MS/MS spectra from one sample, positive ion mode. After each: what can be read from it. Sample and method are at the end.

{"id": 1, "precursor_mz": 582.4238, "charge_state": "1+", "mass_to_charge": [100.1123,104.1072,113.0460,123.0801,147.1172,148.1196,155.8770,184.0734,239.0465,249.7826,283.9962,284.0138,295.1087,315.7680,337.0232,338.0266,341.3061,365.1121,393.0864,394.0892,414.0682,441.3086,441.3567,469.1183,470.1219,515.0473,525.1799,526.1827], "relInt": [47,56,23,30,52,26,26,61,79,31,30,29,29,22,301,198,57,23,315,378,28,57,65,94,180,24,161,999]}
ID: Fragments with one fitting formula: 147.1172 C11H15+, 104.1072 C5H14NO+. Retention 22.7 min.

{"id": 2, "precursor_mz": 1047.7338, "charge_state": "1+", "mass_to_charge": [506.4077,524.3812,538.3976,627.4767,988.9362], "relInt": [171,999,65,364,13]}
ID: Composition C52H109N2O14P2+; not identified further. A better scan would help confirm this. Some main peaks are unassigned, so the spectrum may be mixed. Retention 22.8 min.

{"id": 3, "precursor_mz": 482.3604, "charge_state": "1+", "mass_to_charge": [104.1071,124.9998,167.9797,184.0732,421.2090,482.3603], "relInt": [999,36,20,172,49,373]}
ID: Tentatively the lipid LPC O-16:0 (C24H52NO6P, [M+H]+). A better scan would help confirm this. Estimated probability 0.70. Retention 20.9 min.

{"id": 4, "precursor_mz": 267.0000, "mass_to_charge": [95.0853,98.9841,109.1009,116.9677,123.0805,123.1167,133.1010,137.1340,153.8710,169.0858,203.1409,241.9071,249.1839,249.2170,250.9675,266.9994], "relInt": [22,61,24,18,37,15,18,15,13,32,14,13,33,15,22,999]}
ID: Reads as inorganic or metal-containing ion. A better scan would help confirm this. Estimated probability 0.78. Retention 19.4 min.

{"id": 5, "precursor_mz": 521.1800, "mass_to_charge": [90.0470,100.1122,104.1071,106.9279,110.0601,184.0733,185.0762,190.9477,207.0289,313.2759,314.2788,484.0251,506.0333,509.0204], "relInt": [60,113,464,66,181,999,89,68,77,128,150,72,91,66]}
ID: Fragments with one fitting formula: 110.0601 C6H8NO+, 104.1071 C5H14NO+, 100.1122 C6H14N+. Retention 19.4 min.

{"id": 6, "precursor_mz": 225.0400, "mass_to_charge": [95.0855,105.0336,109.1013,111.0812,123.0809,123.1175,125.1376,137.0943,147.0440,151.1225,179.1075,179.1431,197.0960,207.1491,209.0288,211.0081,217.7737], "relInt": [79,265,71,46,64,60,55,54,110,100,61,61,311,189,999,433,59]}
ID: Unassigned. Retention 19.8 min.

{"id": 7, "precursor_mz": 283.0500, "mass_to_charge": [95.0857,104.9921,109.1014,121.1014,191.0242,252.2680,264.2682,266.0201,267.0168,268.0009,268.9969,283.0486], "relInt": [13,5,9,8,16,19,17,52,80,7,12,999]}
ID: Fragments with one fitting formula: 95.0857 C7H11+. Retention 19.8 min.

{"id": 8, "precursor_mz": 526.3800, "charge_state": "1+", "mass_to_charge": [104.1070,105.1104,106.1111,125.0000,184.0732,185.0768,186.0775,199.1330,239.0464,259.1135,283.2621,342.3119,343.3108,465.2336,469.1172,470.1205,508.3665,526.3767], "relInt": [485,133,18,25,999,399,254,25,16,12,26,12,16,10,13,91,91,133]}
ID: Ion formula probably C26H55NO7P+. What was isolated is the M+2 isotope of that ion. Estimated probability 0.66. Retention 22.6 min.

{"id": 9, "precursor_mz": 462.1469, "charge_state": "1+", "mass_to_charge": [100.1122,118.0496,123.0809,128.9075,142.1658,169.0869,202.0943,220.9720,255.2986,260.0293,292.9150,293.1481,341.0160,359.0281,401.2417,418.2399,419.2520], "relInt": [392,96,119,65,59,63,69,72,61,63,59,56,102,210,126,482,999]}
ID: Fragments with one fitting formula: 123.0809 C8H11O+, 118.0496 C4H8NO3+, 100.1122 C6H14N+. Retention 20.8 min.

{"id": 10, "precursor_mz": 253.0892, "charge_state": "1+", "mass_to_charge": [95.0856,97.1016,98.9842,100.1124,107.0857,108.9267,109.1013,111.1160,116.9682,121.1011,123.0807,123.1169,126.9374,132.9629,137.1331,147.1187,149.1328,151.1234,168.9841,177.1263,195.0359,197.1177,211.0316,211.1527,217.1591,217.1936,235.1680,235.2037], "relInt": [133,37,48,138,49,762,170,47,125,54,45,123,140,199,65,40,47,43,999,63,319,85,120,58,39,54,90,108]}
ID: Fragments with one fitting formula: 123.1169 C9H15+, 121.1011 C9H13+, 109.1013 C8H13+, 95.0856 C7H11+. Retention 20.0 min.

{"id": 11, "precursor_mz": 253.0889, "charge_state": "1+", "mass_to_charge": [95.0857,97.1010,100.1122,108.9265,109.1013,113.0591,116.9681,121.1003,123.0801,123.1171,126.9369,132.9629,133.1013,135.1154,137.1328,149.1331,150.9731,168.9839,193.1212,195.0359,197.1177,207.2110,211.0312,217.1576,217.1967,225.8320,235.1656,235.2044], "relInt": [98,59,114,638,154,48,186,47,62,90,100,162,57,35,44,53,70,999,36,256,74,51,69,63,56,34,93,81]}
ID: Fragments with one fitting formula: 149.1331 C11H17+, 133.1013 C10H13+, 123.1171 C9H15+, 109.1013 C8H13+, 97.1010 C7H13+, 95.0857 C7H11+. Retention 21.1 min.

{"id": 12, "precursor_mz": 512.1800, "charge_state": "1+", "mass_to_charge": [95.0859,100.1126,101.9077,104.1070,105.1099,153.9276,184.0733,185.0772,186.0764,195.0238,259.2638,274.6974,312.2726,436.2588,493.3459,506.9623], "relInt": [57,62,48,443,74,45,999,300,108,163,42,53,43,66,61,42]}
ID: Fragments with one fitting formula: 104.1070 C5H14NO+, 100.1126 C6H14N+, 95.0859 C7H11+. Retention 19.7 min.

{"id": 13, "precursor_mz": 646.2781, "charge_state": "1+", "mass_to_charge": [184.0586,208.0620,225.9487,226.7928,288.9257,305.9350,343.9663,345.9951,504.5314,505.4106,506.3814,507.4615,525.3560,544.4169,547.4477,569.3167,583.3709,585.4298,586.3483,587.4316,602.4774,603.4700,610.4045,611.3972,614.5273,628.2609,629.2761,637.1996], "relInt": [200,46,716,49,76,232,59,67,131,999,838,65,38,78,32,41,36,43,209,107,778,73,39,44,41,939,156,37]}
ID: Ion formula probably C32H44N3O9S+. Some main peaks are unassigned, so the spectrum may be mixed. Retention 22.7 min.

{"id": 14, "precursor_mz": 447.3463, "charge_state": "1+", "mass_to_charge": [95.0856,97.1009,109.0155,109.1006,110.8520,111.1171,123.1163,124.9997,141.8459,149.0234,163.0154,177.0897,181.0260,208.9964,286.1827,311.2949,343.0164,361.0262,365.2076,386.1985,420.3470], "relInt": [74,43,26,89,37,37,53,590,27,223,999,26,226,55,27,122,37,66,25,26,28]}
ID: Ion formula probably C28H47O4+. A better scan would help confirm this. Some main peaks are unassigned, so the spectrum may be mixed. Retention 22.5 min.

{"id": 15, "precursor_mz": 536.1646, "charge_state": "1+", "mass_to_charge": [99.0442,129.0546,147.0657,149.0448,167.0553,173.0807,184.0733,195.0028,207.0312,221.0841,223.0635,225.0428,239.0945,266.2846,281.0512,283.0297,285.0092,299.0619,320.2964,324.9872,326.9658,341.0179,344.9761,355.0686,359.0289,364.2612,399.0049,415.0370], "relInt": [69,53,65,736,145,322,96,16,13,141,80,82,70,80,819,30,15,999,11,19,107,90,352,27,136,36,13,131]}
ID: Fragments with one fitting formula: 129.0546 C6H9O3+, 99.0442 C5H7O2+. Retention 19.9 min.

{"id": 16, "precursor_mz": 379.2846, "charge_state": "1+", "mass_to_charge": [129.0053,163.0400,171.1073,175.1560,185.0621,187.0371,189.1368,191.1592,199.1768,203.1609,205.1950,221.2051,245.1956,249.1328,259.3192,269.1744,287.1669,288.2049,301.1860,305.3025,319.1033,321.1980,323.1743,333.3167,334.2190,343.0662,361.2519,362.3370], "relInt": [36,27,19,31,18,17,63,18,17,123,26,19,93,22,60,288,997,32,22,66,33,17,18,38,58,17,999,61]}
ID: Composition C23H39O4+; not identified further. A better scan would help confirm this. Some main peaks are unassigned, so the spectrum may be mixed. Retention 20.1 min.

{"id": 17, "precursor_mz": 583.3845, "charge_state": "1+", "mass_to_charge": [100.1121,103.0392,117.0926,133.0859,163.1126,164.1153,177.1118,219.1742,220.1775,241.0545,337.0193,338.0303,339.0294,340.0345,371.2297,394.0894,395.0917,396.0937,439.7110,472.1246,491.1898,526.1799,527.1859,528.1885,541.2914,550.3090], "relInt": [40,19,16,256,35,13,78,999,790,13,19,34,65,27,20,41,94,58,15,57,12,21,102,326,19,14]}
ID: [M+NH4]+ of C33H47N3O5; best candidate, uncertain: CC(C)(C)c1cc(Cn2c(=O)[nH]c(=O)n(Cc3cc(C(C)(C)C)c(O)c(C(C)(C)C)c3)c2=O)cc(C(C)(C)C)c1O. This ion alone may not settle the call. Estimated probability 0.58. Retention 21.2 min.

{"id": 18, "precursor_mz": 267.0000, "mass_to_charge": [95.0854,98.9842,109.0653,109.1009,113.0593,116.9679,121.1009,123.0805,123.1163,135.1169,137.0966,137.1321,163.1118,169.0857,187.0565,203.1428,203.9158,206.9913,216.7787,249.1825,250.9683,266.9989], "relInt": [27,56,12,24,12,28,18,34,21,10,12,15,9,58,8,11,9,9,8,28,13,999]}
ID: Unknown. Retention 20.9 min.

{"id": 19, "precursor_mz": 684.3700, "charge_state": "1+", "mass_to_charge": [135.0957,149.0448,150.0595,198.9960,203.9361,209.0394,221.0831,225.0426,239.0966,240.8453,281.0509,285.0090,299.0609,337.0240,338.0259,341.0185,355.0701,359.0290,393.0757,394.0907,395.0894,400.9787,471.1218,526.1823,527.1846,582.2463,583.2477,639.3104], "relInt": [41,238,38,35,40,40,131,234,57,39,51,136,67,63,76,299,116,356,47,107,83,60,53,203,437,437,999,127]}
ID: Reads as siloxane background ion. Estimated probability 0.95. Retention 21.3 min.

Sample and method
Source: Mus musculus
Acquired on: LTQ Orbitrap Velos
Run details: method: lipidomics LC-MS/MS positive mode, LTQ Orbitrap Velos; material: lung; time: 4 days
Dataset: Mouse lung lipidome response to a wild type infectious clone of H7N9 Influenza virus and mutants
